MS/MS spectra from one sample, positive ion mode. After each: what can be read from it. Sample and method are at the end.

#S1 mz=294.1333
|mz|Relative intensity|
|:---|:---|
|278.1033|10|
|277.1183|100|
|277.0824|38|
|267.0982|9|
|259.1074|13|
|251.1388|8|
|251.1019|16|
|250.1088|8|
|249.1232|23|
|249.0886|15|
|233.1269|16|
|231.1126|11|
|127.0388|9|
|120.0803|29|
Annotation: Low-mass fragments fit 127.0388 C6H7O3+, 120.0803 C8H10N+. RT 79 s.

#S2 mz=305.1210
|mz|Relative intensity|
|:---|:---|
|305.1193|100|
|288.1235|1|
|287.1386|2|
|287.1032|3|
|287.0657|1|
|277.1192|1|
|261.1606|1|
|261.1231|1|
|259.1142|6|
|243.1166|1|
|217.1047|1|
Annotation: Best ion formula, uncertain: C11H22NaO8+. RT 121 s.

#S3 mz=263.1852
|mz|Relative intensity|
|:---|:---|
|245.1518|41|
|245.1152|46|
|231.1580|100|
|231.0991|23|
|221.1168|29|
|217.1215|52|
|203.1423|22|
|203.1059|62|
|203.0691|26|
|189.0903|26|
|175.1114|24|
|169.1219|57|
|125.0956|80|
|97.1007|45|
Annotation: C13H27O5+; most likely C13H26O5 as [M+H]+. No structure assigned. RT 374 s.

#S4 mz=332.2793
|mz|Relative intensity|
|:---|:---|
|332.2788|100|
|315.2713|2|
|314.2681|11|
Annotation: Best ion formula, uncertain: C18H38NO4+. This scan alone may not settle the call. Estimated probability 0.82. RT 381 s.
Possible structures for C18H37NO4 [M+H]+ (probability): 1-dodecyl-2-(hydroxymethyl)piperidine-3,4,5-triol, CCCCCCCCCCCCN1CC(O)C(O)C(O)C1CO (0.21) | none of these (0.79)
Peak formulas, by exact mass: 332.2788 C18H38NO4+ precursor | 314.2681 C18H36NO3+ (H2O lost)

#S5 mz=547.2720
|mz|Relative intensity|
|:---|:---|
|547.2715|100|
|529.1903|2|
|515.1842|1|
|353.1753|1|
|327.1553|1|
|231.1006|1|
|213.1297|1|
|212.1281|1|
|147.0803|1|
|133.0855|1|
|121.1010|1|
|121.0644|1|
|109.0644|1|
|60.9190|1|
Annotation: C24H44NaO12+; most likely C24H44O12 as [M+Na]+. No structure assigned. Likely class: Carboxylic acids and derivatives. Another ion of the same compound would help confirm this. Estimated probability 0.90. RT 398 s.
Peak formulas, by exact mass: 547.2715 C24H44NaO12+ precursor | 231.1006 C14H15O3+ | 147.0803 C10H11O+ | 133.0855 C6H13O3+ | 121.1010 C9H13+ | 121.0644 C8H9O+ | 109.0644 C7H9O+

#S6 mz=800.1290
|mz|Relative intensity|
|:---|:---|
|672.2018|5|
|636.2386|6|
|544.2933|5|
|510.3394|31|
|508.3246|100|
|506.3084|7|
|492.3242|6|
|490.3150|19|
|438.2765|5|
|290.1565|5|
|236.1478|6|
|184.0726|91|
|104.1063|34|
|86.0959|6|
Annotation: Low-mass fragments fit 104.1063 C5H14NO+, 86.0959 C5H12N+. RT 495 s.

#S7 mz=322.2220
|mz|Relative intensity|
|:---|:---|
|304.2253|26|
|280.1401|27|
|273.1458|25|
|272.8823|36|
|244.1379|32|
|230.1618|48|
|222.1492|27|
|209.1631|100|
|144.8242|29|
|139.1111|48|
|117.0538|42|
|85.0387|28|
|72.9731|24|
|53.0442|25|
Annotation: Best ion formula, uncertain: C15H32NO6+. Another ion of the same compound would help confirm this. RT 506 s.

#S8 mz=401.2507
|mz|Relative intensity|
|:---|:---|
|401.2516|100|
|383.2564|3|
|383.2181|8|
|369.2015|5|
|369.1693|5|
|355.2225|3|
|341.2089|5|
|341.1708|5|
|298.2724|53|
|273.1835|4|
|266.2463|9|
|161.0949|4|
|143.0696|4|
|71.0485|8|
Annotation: Low-mass fragments fit 161.0949 C11H13O+, 143.0696 C7H11O3+, 71.0485 C4H7O+. RT 522 s.

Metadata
Source given for the study: environmental samples
Acquired on: LTQ Orbitrap Elite
Run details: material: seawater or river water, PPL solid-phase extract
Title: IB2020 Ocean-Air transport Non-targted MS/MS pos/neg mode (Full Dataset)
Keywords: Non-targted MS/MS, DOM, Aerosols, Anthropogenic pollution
